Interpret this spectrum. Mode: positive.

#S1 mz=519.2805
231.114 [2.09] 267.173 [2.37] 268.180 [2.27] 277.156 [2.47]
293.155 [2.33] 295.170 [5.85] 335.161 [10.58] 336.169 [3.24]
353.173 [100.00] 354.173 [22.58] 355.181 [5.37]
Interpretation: Formula candidates: C26H39N4O7+ (89% of fragment height). Elutes at 5.9 min.

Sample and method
Source: Euphorbia myrsinites
MS platform: Maxis II q-TOF
Preparation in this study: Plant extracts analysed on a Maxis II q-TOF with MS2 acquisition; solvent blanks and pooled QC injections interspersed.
Sample: material: stem
Data set: Various plant parts
